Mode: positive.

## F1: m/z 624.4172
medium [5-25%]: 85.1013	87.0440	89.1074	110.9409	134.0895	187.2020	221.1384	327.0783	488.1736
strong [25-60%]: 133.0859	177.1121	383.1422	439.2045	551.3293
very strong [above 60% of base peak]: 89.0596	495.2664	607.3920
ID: By mass alone: 133.0859 C6H13O3+, 89.1074 C4H13N2+, 89.0596 C4H9O2+, 87.0440 C4H7O2+, 85.1013 C6H13+. Often a marker: 133.0859 (polyethylene glycol unit), 89.0596 (polyethylene glycol unit); isomers are possible. The spectrum may be mixed. Retention time: 411 s. Energy setting: 35.

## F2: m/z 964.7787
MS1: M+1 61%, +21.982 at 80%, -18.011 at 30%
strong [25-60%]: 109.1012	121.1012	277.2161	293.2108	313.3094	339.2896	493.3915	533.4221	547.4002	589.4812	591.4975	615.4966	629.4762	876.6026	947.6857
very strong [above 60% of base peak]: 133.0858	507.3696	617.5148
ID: By mass alone: 133.0858 C6H13O3+, 121.1012 C9H13+, 109.1012 C8H13+. Often a marker: 133.0858 (polyethylene glycol unit); isomers are possible. Retention time: 411 s. Energy setting: 35.

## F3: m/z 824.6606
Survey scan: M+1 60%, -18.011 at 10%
medium [5-25%]: 95.0854 [C7H11+]	97.1011 [C7H13+]	107.0854 [C8H11+]	135.1169 [C10H15+]	227.1280 [C12H19O4+]	263.2369 [C18H31O+]	505.3542	509.3845 [C30H53O6+]	511.3973 [C30H55O6+]	523.3656	617.5140 [C39H69O5+]	771.6125 [C48H83O7+ loss of 2 H2O + NH3]	773.6296
strong [25-60%]: 109.1011 [C8H13+]	491.3740 [C30H51O5+]	507.3684 [C30H51O6+]	601.5198 [C39H69O4+]
very strong [above 60% of base peak]: 493.3900 [C30H53O5+]
ID: Best ion formula, uncertain: C48H90NO9+. Retention time: 411 s. Energy setting: 35.

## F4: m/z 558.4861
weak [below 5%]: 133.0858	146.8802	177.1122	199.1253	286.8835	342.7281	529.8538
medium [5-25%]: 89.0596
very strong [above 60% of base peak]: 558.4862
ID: Likely the lipid Cer 34:2;O2 (C34H65NO3, [M+Na]+). Another ion of the same compound would help confirm this. Estimated probability 0.71. The spectrum may be mixed. Retention time: 411 s. Energy setting: 35.

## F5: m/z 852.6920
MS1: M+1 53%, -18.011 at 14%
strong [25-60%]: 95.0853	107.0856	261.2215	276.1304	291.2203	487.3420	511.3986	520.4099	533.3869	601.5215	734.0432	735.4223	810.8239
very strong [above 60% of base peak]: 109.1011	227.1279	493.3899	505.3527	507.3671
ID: By mass alone: 109.1011 C8H13+, 107.0856 C8H11+, 95.0853 C7H11+. Retention time: 412 s. Energy setting: 35.

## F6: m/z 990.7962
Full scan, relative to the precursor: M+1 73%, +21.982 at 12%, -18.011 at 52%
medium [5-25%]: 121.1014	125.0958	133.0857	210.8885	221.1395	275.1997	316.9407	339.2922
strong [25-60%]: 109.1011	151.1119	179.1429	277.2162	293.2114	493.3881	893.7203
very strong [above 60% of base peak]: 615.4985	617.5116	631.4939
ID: By mass alone: 151.1119 C10H15O+, 133.0857 C6H13O3+, 125.0958 C8H13O+, 121.1014 C9H13+, 109.1011 C8H13+. Often a marker: 133.0857 (polyethylene glycol unit); isomers are possible. Retention time: 412 s. Energy setting: 35.

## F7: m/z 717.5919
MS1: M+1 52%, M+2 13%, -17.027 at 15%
weak [below 5%]: 717.5942 [C40H82N2O6P+ (precursor)]
medium [5-25%]: 86.0970 [C5H12N+]	125.0007 [C2H6O4P+]
very strong [above 60% of base peak]: 184.0748 [C12H10NO+]
ID: A weak lead: SM 35:1;O2, C40H82N2O6P, [M]+. Estimated probability 0.54. Retention time: 413 s. Energy setting: 35.

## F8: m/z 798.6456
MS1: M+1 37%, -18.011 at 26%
medium [5-25%]: 91.0543 [C7H7+]	95.0854 [C7H11+]	109.1010 [C8H13+]	125.0959 [C8H13O+]	155.1070 [C9H15O2+]	227.1284 [C12H19O4+]	229.1437 [C12H21O4+]	263.2365 [C18H31O+]	279.2318 [C18H31O2+]	313.2741 [C19H37O3+]	441.4950	507.3691	591.4999 [C37H67O5+]	654.5610	658.9138
strong [25-60%]: 575.5034 [C37H67O4+]
very strong [above 60% of base peak]: 467.3738 [C28H51O5+]	491.3741
ID: Best ion formula, uncertain: C46H88NO9+. Retention time: 413 s. Energy setting: 35.

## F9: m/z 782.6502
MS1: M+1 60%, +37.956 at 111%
weak [below 5%]: 89.0600	114.0294	125.0001
medium [5-25%]: 95.0854 [C7H11+]	109.1010 [C8H13+]	121.1008 [C9H13+]	173.1168 [C9H17O3+]	184.0734	229.1432 [C12H21O4+]	243.8997	263.2375 [C18H31O+]	391.3152	414.0245	648.7128	738.2176
strong [25-60%]: 491.3744	575.5045 [C37H67O4+]
very strong [above 60% of base peak]: 467.3739 [C28H51O5+]
ID: Best ion formula, uncertain: C46H88NO8+. Retention time: 413 s. Energy setting: 35.

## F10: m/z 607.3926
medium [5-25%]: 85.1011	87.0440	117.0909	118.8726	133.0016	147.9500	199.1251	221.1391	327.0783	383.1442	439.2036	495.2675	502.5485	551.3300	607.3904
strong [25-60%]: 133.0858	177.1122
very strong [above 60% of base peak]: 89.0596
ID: Best ion formula, uncertain: C38H56O4P+. Retention time: 414 s. Energy setting: 35.

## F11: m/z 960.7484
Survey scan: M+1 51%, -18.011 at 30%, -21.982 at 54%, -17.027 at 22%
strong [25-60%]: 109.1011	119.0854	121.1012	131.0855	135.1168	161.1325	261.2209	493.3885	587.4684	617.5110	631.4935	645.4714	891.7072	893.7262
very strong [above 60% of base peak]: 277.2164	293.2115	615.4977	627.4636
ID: By mass alone: 161.1325 C12H17+, 135.1168 C10H15+, 131.0855 C10H11+, 121.1012 C9H13+, 119.0854 C9H11+, 109.1011 C8H13+. Retention time: 414 s. Energy setting: 35.

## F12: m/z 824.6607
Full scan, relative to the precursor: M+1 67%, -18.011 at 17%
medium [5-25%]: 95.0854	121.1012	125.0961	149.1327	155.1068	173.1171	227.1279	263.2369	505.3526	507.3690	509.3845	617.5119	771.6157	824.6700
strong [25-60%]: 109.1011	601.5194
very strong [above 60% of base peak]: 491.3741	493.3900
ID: By mass alone: 173.1171 C9H17O3+, 155.1068 C9H15O2+, 149.1327 C11H17+, 125.0961 C8H13O+, 121.1012 C9H13+, 109.1011 C8H13+, 95.0854 C7H11+. Retention time: 414 s. Energy setting: 35.

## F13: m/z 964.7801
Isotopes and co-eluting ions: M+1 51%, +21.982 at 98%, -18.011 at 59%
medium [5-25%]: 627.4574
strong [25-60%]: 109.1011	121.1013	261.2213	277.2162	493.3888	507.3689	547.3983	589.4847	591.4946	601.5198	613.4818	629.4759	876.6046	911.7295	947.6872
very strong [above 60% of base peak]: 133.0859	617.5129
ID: By mass alone: 133.0859 C6H13O3+, 121.1013 C9H13+, 109.1011 C8H13+. Often a marker: 133.0859 (polyethylene glycol unit); isomers are possible. Retention time: 415 s. Energy setting: 35.

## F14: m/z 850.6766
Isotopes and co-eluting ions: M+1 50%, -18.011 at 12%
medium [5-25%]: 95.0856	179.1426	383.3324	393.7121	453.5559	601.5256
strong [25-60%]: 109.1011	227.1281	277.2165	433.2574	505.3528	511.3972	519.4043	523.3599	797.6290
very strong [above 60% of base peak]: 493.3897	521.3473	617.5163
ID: By mass alone: 109.1011 C8H13+, 95.0856 C7H11+. Retention time: 415 s. Energy setting: 35.

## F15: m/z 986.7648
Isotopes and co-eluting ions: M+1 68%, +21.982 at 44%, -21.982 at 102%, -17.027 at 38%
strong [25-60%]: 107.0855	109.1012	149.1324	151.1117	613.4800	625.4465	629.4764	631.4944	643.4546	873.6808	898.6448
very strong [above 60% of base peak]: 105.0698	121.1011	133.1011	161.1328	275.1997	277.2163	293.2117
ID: By mass alone: 161.1328 C12H17+, 151.1117 C10H15O+, 149.1324 C11H17+, 133.1011 C10H13+, 121.1011 C9H13+, 109.1012 C8H13+, 107.0855 C8H11+, 105.0698 C8H9+. Retention time: 415 s. Energy setting: 35.

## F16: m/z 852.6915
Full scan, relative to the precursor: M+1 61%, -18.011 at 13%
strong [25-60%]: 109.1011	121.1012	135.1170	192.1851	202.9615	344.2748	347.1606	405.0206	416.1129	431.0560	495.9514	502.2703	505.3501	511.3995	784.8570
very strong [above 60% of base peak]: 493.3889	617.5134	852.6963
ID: By mass alone: 135.1170 C10H15+, 121.1012 C9H13+, 109.1011 C8H13+. Retention time: 415 s. Energy setting: 35.

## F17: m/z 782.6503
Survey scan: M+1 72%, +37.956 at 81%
weak [below 5%]: 186.9488	235.7975	288.2183	337.3200	399.7574	628.7763	631.7207	747.6121 [C46H83O7+ loss of H2O + NH3]
medium [5-25%]: 95.0855 [C7H11+]	109.1010 [C8H13+]	173.1167 [C9H17O3+]	184.0732 [C9H12O4+•]	229.1437 [C12H21O4+]	263.2371 [C18H31O+]	313.2742 [C19H37O3+]
strong [25-60%]: 575.5040 [C37H67O4+]
very strong [above 60% of base peak]: 467.3737 [C28H51O5+]	491.3740
ID: Best ion formula, uncertain: C46H88NO8+. Retention time: 416 s. Energy setting: 35.

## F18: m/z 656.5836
medium [5-25%]: 85.1011 [C6H13+]	96.0013	97.1011 [C7H13+]	129.9722	177.1124	221.1381	224.1250	236.7965	282.8622	305.2578	339.2904 [C21H39O3+]	415.2534	451.7602	538.0202
strong [25-60%]: 639.5035
very strong [above 60% of base peak]: 89.0596	133.0859
ID: Best ion formula, uncertain: C39H78NO6+. Estimated probability 0.76. The spectrum may be mixed. Retention time: 416 s. Energy setting: 35.

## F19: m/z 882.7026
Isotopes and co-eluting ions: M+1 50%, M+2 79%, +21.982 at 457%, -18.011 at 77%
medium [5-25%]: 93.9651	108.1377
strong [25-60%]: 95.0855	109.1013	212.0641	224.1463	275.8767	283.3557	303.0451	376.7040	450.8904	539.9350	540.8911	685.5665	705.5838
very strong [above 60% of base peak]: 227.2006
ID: By mass alone: 109.1013 C8H13+, 95.0855 C7H11+. Retention time: 416 s. Energy setting: 35.

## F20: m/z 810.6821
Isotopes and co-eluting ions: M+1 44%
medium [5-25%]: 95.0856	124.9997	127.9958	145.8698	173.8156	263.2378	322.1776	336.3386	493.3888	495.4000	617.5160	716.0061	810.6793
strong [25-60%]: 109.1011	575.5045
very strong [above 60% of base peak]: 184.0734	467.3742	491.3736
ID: By mass alone: 109.1011 C8H13+, 95.0856 C7H11+. Retention time: 416 s. Energy setting: 35.

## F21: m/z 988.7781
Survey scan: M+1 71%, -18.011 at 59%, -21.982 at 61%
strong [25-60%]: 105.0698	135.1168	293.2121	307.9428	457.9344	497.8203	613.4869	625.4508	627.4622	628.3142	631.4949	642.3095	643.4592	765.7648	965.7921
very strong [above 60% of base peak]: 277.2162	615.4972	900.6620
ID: By mass alone: 135.1168 C10H15+, 105.0698 C8H9+. Retention time: 417 s. Energy setting: 35.

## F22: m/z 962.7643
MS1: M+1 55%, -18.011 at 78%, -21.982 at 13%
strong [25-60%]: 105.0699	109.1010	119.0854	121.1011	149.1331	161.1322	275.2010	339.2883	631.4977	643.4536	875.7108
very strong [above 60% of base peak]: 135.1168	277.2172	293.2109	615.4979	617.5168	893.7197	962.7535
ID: By mass alone: 161.1322 C12H17+, 135.1168 C10H15+, 121.1011 C9H13+, 119.0854 C9H11+, 109.1010 C8H13+, 105.0699 C8H9+. Retention time: 418 s. Energy setting: 35.

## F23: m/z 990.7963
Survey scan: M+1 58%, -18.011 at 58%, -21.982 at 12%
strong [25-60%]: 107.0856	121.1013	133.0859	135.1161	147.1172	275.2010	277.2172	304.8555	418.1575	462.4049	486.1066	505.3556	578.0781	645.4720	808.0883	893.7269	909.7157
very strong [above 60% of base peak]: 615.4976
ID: By mass alone: 147.1172 C11H15+, 135.1161 C10H15+, 133.0859 C6H13O3+, 121.1013 C9H13+, 107.0856 C8H11+. Often a marker: 133.0859 (polyethylene glycol unit); isomers are possible. Retention time: 418 s. Energy setting: 35.

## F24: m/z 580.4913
medium [5-25%]: 81.0699 [C6H9+]	83.0854 [C6H11+]	85.1010 [C6H13+]	87.0441 [C4H7O2+]	97.1011 [C7H13+]	134.0895	153.8052	177.1121	182.8133	283.2267 [C17H31O3+]	337.2740 [C21H37O3+]	445.3065	464.5266	518.4932 [C34H64NO2+ loss of CH2O3]
strong [25-60%]: 133.0858	545.4557 [C35H61O4+ loss of H2O + NH3]
very strong [above 60% of base peak]: 89.0596
ID: Likely formula C35H62O5 ([M+NH4]+, ion C35H66NO5+). Estimated probability 0.86. The spectrum may be mixed. Retention time: 418 s. Energy setting: 35.

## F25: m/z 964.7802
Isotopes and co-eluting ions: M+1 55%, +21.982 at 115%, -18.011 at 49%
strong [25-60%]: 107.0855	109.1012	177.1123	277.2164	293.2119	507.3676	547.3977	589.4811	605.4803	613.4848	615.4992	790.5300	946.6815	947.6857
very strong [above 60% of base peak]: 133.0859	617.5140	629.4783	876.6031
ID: By mass alone: 133.0859 C6H13O3+, 109.1012 C8H13+, 107.0855 C8H11+. Often a marker: 133.0859 (polyethylene glycol unit); isomers are possible. Retention time: 418 s. Energy setting: 35.

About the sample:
Source: Homo sapiens
Instrument: Obitrap ID-X Tribrid
Sample metadata: time: 2-10 days (fresh, pre-placement); clinical group: deceased body donor; material: tibial bone; decomposition stage: Fresh; method: reversed-phase C18, positive ESI, lipidomics
Dataset: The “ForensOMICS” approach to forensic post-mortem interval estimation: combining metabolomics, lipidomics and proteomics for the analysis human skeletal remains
